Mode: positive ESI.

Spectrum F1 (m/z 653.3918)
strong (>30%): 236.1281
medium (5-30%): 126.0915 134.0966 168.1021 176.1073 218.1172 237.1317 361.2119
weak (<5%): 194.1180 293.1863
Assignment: Fragments with one fitting formula: 134.0966 C9H12N+, 126.0915 C7H12NO+. No formula scored well. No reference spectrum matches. Eluted at 4.2 min.

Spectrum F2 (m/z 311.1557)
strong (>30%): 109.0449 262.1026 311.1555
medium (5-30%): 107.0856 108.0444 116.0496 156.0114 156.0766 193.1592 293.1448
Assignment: Tentatively N-desmethyl-citalopram, CNCCCC1(c2ccc(F)cc2)OCc2cc(C#N)ccc21 (C19H19FN2O, [M+H]+). Likely class: Benzene and substituted derivatives. Eluted at 3.5 min.
Peak formulas, by exact mass: 311.1555 C19H20FN2O+ (precursor) | 293.1448 C19H18FN2+ (loss of H2O) | 262.1026 C18H13FN+ (loss of CH7NO) | 116.0496 C8H6N+ (loss of C11H14FNO) | 109.0449 C7H6F+ | 108.0444 C6H6NO+ | 107.0856 C8H11+
Possible structures for C19H19FN2O [M+H]+ (probability): N-desmethyl-citalopram, CNCCCC1(c2ccc(F)cc2)OCc2cc(C#N)ccc21 58% | [C-]#[N+]c1ccc2c(c1)COC2(CCCNC)c1ccc(F)cc1 27% | other 15%

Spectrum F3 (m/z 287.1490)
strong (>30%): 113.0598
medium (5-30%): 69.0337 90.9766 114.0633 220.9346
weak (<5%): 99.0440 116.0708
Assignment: Likely C=C(C)C(=O)OCCOCCOCCOC(=O)C(=C)C (C14H22O6, [M+H]+). Eluted at 4.3 min.
Peak formulas, by exact mass: 113.0598 C6H9O2+ (loss of C8H14O4) | 69.0337 C4H5O+
Possible structures for C14H22O6 [M+H]+ (probability): C=C(C)C(=O)OCCOCCOCCOC(=O)C(=C)C 71% | other 29%

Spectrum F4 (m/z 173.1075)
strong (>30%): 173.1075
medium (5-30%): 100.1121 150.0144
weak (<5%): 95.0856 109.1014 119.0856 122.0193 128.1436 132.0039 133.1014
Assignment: Tentative composition C11H13N2+. The call may need more than this one scan. Eluted at 3.7 min.

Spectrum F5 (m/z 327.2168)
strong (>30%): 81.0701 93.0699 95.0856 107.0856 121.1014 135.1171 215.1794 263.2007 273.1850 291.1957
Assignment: Ion C18H31O5+, likely [M+H]+ of C18H30O5; structure open. Eluted at 4.4 min.
Peak formulas, by exact mass: 291.1957 C18H27O3+ (loss of 2 H2O) | 273.1850 C18H25O2+ (loss of 3 H2O) | 263.2007 C17H27O2+ (loss of CH2O2 + H2O) | 215.1794 C16H23+ (loss of C2H8O5) | 135.1171 C10H15+ (loss of C8H16O5) | 121.1014 C9H13+ | 107.0856 C8H11+ | 95.0856 C7H11+ | 93.0699 C7H9+ | 81.0701 C6H9+

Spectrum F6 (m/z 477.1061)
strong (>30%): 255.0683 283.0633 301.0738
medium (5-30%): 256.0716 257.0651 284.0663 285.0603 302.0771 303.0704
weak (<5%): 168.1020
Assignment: [M+H]+ of C22H21ClN2O8; probably CN1C(=O)C(OC2OC(C(=O)O)C(O)C(O)C2O)N=C(c2ccccc2)c2cc(Cl)ccc21 or a near isomer. Likely class: Organooxygen compounds. Eluted at 3.5 min.
Peak formulas, by exact mass: 301.0738 C16H14ClN2O2+ (loss of C6H8O6) | 285.0603 C12H13O8+ (loss of C10H9ClN2) | 283.0633 C16H12ClN2O+ (loss of C6H10O7) | 257.0651 C11H13O7+ | 255.0683 C15H12ClN2+ | 168.1020 C9H14NO2+
Possible structures for C22H21ClN2O8 [M+H]+ (probability): CN1C(=O)C(OC2OC(C(=O)O)C(O)C(O)C2O)N=C(c2ccccc2)c2cc(Cl)ccc21 72% | other 28%

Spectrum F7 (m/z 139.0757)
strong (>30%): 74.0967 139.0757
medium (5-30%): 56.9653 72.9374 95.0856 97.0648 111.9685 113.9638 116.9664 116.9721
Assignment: Precursor loses C2H2O to 97.0648, CO2 to 95.0856. Fragments with one fitting formula: 97.0648 C6H9O+, 95.0856 C7H11+, 74.0967 C4H12N+. No formula scored well. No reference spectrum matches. Eluted at 3.6 min.

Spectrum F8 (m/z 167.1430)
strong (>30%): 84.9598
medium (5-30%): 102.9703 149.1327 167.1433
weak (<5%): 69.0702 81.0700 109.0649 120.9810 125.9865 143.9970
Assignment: Ion formula C11H19O+; adduct and structure open. Much of the strong signal is not assigned to this ion. Eluted at 3.9 min.

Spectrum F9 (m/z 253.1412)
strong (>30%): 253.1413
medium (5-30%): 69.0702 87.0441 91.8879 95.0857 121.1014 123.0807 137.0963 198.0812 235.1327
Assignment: Fragments with one fitting formula: 95.0857 C7H11+, 87.0441 C4H7O2+, 69.0702 C5H9+. No formula scored well. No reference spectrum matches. Eluted at 3.9 min.

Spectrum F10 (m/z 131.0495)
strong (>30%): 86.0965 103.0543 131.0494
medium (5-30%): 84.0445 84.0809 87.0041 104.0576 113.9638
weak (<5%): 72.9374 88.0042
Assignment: Precursor loses CO to 103.0543. Fragments with one fitting formula: 103.0543 C8H7+, 84.0809 C5H10N+. No formula scored well. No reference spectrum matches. Eluted at 3.0 min.

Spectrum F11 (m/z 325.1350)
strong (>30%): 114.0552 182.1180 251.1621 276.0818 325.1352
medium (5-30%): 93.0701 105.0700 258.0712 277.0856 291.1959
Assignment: Tentative composition C19H18FN2O2+. Eluted at 3.3 min.

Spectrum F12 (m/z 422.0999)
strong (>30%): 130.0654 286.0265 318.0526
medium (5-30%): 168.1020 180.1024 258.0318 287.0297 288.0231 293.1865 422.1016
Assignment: Likely O-Des[2-aminoethyl]-O-carboxymethyl dehydroamlodipine, CCOC(=O)c1c(COCC(=O)O)nc(C)c(C(=O)OC)c1-c1ccccc1Cl (C20H20ClNO7, [M+H]+). Likely class: Benzene and substituted derivatives. Eluted at 4.3 min.
Peak formulas, by exact mass: 422.1016 C20H21ClNO7+ (precursor) | 318.0526 C16H13ClNO4+ (loss of C4H8O3) | 286.0265 C15H9ClNO3+ (loss of C5H12O4) | 258.0318 C14H9ClNO2+ (loss of C6H12O5) | 180.1024 C10H14NO2+ | 168.1020 C9H14NO2+ | 130.0654 C9H8N+
Possible structures for C20H20ClNO7 [M+H]+ (probability): O-Des[2-aminoethyl]-O-carboxymethyl dehydroamlodipine, CCOC(=O)c1c(COCC(=O)O)nc(C)c(C(=O)OC)c1-c1ccccc1Cl 86% | other 14%

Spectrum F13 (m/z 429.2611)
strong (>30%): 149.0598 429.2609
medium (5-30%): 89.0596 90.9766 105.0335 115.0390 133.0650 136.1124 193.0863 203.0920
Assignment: Tentative composition C24H38NaO5+. Another ion of the same compound would help confirm this. Eluted at 4.0 min.
Peak formulas, by exact mass: 429.2609 C24H38NaO5+ (precursor) | 203.0920 C9H15O5+ | 193.0863 C11H13O3+ | 149.0598 C9H9O2+ | 133.0650 C9H9O+ | 115.0390 C5H7O3+ | 105.0335 C7H5O+

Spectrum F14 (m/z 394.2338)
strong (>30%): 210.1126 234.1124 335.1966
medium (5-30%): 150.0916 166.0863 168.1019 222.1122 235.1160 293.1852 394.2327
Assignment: Tentative formulas, best first: C20H32N3O5+, score 0.61. Top candidate: [M+H]+ of C20H31N3O5. Under C20H32N3O5+: fragments: 335.1966 C18H27N2O4+, 234.1124 C13H16NO3+, 222.1122 C12H16NO3+, 210.1126 C11H16NO3+, 168.1019 C9H14NO2+, 166.0863 C9H12NO2+, 150.0916 C9H12NO+. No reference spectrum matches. Eluted at 2.9 min.

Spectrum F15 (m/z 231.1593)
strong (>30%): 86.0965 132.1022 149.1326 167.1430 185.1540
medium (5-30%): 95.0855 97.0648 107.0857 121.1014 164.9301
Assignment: Precursor loses CH2O2 to 185.1540, CH2O2 + H2O to 167.1430. Fragments with one fitting formula: 167.1430 C11H19O+, 97.0648 C6H9O+, 95.0855 C7H11+, 86.0965 C5H12N+. Often a marker: 86.0965 (leucine or isoleucine immonium); isomers are possible. No formula scored well. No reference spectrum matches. Eluted at 4.0 min.

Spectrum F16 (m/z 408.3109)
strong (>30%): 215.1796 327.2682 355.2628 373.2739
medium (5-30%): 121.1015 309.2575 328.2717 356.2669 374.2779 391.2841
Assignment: Tentatively 12-Ketolithocholic acid, CC(CCC(=O)O)C1CCC2C3CCC4CC(O)CCC4(C)C3CC(=O)C12C (C24H38O4, [M+NH4]+). Likely class: Steroids and steroid derivatives. Eluted at 4.4 min.
Peak formulas, by exact mass: 391.2841 C24H39O4+ (loss of NH3) | 373.2739 C24H37O3+ (loss of H2O + NH3) | 355.2628 C24H35O2+ (loss of 2 H2O + NH3) | 327.2682 C23H35O+ (loss of CH7NO3) | 309.2575 C23H33+ (loss of CH9NO4) | 215.1796 C16H23+ (loss of C8H19NO4) | 121.1015 C9H13+
Possible structures for C24H38O4 [M+NH4]+ (probability): 12-Ketolithocholic acid, CC(CCC(=O)O)C1CCC2C3CCC4CC(O)CCC4(C)C3CC(=O)C12C 55% | 7beta-Hydroxy-12-oxo-5beta-cholan-24-oic Acid, CC(CCC(=O)O)C1CCC2C3C(O)CC4CCCCC4(C)C3CC(=O)C12C 7% | 3a,7k-chenodeoxy-cholic-acid, CC(CCC(=O)O)C1CCC2C3C(=O)CC4CC(O)CCC4(C)C3CCC12C 6% | other 32%

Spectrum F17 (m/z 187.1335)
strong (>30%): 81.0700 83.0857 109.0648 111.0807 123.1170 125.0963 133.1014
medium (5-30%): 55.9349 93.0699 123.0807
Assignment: Ion C10H19O3+, likely [M+H]+ of C10H18O3; structure open. Eluted at 3.5 min.
Peak formulas, by exact mass: 133.1014 C10H13+ (loss of 3 H2O) | 125.0963 C8H13O+ (loss of C2H6O2) | 123.1170 C9H15+ (loss of CH2O2 + H2O) | 123.0807 C8H11O+ (loss of C2H8O2) | 111.0807 C7H11O+ (loss of C3H8O2) | 109.0648 C7H9O+ (loss of C3H10O2) | 93.0699 C7H9+ (loss of C3H10O3) | 83.0857 C6H11+ (loss of C4H8O3) | 81.0700 C6H9+ (loss of C4H10O3)
Possible structures for C10H18O3 [M+H]+ (probability): Epomediol, CC1(C)OC2(C)C(O)CC1CC2O 8% | Cyclobutyrol, CCC(C(=O)O)C1(O)CCCCC1 3% | other 89%

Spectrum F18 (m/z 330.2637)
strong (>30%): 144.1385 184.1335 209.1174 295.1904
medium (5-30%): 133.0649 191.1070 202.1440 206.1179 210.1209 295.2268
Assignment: Ion C18H36NO4+, likely [M+H]+ of C18H35NO4; structure open. Much of the strong signal is not assigned to this ion. Eluted at 3.6 min.

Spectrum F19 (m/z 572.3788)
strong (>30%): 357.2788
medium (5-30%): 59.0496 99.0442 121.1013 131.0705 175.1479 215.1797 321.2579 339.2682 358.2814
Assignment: Ion C30H54NO9+, likely [M+NH4]+ of C30H50O9; structure open. Much of the strong signal is not assigned to this ion. Eluted at 4.2 min.

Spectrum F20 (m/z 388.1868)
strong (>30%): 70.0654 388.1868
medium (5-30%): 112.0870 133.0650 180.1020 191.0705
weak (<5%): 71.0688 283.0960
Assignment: Tentative composition C23H27NNaO3+. Another ion of the same compound would help confirm this. Eluted at 3.1 min.
Peak formulas, by exact mass: 388.1868 C23H27NNaO3+ (precursor) | 191.0705 C11H11O3+ (loss of C12H16NNa) | 180.1020 C10H14NO2+ | 133.0650 C9H9O+ | 70.0654 C4H8N+

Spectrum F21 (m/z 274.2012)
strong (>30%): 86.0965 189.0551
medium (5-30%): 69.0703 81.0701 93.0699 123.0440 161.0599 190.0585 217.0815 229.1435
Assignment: Tentative composition C14H28NO4+. Eluted at 3.6 min.
Peak formulas, by exact mass: 229.1435 C12H21O4+ (loss of C2H7N) | 123.0440 C7H7O2+ (loss of C7H21NO2) | 93.0699 C7H9+ (loss of C7H19NO4) | 86.0965 C5H12N+ (loss of C9H16O4) | 81.0701 C6H9+ (loss of C8H19NO4) | 69.0703 C5H9+

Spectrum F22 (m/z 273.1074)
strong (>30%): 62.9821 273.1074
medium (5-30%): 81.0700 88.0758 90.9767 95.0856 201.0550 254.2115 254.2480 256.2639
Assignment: Fragments with one fitting formula: 95.0856 C7H11+, 88.0758 C4H10NO+, 81.0700 C6H9+. No formula scored well. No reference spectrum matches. Eluted at 4.4 min.

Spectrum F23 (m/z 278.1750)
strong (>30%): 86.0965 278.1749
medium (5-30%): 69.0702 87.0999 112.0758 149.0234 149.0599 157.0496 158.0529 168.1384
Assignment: Likely O=C(CCCCc1ccc(O)c(O)c1)N1CCCCC1 (C16H23NO3, [M+H]+). Likely class: Piperidines. Eluted at 3.7 min.
Peak formulas, by exact mass: 278.1749 C16H24NO3+ (precursor) | 168.1384 C10H18NO+ (loss of C6H6O2) | 149.0599 C9H9O2+ (loss of C7H15NO) | 149.0234 C8H5O3+ (loss of C8H19N) | 112.0758 C6H10NO+ (loss of C10H14O2) | 86.0965 C5H12N+ (loss of C11H12O3) | 69.0702 C5H9+
Possible structures for C16H23NO3 [M+H]+ (probability): O=C(CCCCc1ccc(O)c(O)c1)N1CCCCC1 76% | other 24%

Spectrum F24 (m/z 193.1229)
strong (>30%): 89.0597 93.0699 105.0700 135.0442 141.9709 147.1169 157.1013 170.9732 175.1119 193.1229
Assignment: Precursor loses H2O to 175.1119, 2 H2O to 157.1013, CH2O2 to 147.1169. Fragments with one fitting formula: 147.1169 C11H15+, 105.0700 C8H9+, 93.0699 C7H9+, 89.0597 C4H9O2+. Often a marker: 89.0597 (polyethylene glycol unit); isomers are possible. No formula scored well. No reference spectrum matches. Eluted at 3.1 min.

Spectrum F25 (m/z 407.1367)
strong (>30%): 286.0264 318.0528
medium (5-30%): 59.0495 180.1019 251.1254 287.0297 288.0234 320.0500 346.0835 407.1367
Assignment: Likely Amlodipine metabolite M9, CCOC(=O)c1c(COCCN)nc(C)c(C(=O)OC)c1-c1ccccc1Cl (C20H23ClN2O5, [M+H]+). Much of the strong signal is not assigned to this ion. Eluted at 3.5 min.

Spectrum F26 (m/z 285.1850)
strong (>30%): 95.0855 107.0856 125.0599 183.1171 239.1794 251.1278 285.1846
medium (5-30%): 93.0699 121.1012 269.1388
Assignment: Precursor loses CH2O2 to 239.1794. Fragments with one fitting formula: 125.0599 C7H9O2+, 121.1012 C9H13+, 107.0856 C8H11+, 95.0855 C7H11+, 93.0699 C7H9+. No formula scored well. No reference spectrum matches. Eluted at 3.1 min.

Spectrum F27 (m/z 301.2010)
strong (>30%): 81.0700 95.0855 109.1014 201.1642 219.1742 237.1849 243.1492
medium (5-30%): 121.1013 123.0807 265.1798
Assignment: Ion C16H29O5+, likely [M+H]+ of C16H28O5; structure open. Eluted at 4.0 min.
Peak formulas, by exact mass: 265.1798 C16H25O3+ (loss of 2 H2O) | 237.1849 C15H25O2+ (loss of CH2O2 + H2O) | 219.1742 C15H23O+ (loss of CH6O4) | 201.1642 C15H21+ (loss of CH8O5) | 123.0807 C8H11O+ (loss of C8H18O4) | 121.1013 C9H13+ (loss of C7H16O5) | 109.1014 C8H13+ (loss of C8H16O5) | 95.0855 C7H11+ | 81.0700 C6H9+

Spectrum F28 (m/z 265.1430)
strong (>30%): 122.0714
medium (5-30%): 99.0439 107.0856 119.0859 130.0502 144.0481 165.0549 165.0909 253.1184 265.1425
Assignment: Tentative composition C15H21O4+. Eluted at 3.4 min.

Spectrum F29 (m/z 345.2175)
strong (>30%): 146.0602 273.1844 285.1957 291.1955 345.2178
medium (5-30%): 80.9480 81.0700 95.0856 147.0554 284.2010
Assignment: Ion C20H29N2O3+, likely [M+H]+ of C20H28N2O3; structure open. A better scan would help confirm this. Eluted at 4.4 min.
Peak formulas, by exact mass: 345.2178 C20H29N2O3+ (precursor) | 291.1955 C18H27O3+ (loss of C2H2N2) | 285.1957 C18H25N2O+ (loss of C2H4O2) | 284.2010 C19H26NO+ (loss of CH3NO2) | 273.1844 C18H25O2+ (loss of C2H4N2O) | 147.0554 C8H7N2O+ (loss of C12H22O2) | 146.0602 C9H8NO+ (loss of C11H21NO2) | 95.0856 C7H11+ | 81.0700 C6H9+

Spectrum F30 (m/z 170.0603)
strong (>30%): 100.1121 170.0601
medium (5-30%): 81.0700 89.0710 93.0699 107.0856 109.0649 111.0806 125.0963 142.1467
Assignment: Tentative composition C11H8NO+. The call may need more than this one scan. Much of the strong signal is not assigned to this ion. Eluted at 3.0 min.
